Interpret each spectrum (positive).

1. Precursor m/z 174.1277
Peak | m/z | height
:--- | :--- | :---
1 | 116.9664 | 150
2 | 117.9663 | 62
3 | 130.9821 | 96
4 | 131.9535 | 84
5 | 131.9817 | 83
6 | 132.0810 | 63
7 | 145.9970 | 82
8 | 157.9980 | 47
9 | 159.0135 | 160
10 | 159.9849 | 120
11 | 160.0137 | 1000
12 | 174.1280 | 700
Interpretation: Best ion formula, uncertain: C12H16N+. This ion alone may not settle the call. Much of the strong signal is not assigned to this ion. RT 5.8 min.

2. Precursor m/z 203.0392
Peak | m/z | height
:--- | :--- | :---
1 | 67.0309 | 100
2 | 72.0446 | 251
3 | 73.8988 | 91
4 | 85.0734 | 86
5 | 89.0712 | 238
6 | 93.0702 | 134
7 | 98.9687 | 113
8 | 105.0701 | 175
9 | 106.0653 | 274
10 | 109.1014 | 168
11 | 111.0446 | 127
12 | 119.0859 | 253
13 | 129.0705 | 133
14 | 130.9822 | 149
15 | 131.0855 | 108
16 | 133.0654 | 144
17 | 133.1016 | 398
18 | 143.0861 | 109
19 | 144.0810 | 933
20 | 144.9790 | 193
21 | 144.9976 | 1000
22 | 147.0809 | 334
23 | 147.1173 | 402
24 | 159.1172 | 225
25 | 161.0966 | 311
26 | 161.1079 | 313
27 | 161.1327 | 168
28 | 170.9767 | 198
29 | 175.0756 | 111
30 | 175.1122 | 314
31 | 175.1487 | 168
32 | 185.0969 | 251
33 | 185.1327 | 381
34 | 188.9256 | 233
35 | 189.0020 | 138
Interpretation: Fragments with one fitting formula: 129.0705 C10H9+, 111.0446 C6H7O2+, 105.0701 C8H9+, 93.0702 C7H9+. No formula scored well. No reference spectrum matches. RT 5.8 min.

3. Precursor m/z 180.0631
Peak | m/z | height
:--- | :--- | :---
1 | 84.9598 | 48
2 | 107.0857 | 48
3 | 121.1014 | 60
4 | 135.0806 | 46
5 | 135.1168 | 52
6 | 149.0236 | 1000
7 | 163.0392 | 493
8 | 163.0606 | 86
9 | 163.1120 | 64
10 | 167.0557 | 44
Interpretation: No formula scored well. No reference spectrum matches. RT 5.8 min.

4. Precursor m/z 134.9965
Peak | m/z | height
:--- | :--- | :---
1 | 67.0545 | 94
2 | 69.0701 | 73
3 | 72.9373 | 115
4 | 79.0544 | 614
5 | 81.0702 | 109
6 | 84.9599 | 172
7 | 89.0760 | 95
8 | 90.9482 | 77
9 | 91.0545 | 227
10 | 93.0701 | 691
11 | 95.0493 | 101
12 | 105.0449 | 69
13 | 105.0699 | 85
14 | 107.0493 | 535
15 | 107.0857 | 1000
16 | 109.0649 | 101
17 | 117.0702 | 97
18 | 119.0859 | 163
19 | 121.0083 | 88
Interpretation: No formula scored well. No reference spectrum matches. RT 5.8 min.

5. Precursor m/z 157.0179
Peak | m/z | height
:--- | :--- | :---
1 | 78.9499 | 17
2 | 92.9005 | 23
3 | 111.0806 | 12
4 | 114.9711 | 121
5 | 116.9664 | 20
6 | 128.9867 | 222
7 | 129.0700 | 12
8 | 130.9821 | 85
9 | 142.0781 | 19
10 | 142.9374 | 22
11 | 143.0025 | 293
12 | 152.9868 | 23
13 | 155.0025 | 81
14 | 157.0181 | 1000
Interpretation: Neutral losses: C2H4 to 128.9867, C3H6 to 114.9711. No formula scored well. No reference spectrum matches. RT 5.8 min.

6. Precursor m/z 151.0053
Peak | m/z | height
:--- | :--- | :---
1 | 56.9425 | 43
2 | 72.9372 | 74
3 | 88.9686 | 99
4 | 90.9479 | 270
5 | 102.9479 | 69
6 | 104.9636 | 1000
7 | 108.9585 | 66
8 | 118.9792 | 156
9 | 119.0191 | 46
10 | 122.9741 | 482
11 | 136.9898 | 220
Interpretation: Reads as inorganic or metal-containing ion. Confidence 0.80. RT 5.8 min.

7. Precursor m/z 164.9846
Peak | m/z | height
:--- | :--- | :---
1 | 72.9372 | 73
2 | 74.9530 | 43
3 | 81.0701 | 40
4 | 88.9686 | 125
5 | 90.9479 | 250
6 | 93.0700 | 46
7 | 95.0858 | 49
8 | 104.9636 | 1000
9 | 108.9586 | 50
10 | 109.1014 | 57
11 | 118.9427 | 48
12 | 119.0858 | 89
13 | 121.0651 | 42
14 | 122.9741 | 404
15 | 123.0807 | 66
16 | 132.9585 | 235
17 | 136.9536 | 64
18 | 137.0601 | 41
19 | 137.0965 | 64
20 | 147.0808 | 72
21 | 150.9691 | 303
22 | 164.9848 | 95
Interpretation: Likely iron adduct ion: FeC3H9O4+. Confidence 0.97. RT 5.8 min.

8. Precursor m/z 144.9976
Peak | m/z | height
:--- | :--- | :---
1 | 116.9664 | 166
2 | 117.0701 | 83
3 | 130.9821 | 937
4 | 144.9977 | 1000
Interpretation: Reads as inorganic or metal-containing ion. Confidence 0.80. RT 5.8 min.

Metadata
Acquired on: Q Exactive HF
Study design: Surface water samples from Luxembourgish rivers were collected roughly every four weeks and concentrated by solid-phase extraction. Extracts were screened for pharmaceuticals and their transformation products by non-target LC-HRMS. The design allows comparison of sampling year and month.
Sample metadata: material: river surface water; extract: solid-phase extraction (HLB disk), acetonitrile/water 10:90; setting: river, Luxembourg monitoring; method: LC-HRMS Q Exactive HF, positive mode
Title: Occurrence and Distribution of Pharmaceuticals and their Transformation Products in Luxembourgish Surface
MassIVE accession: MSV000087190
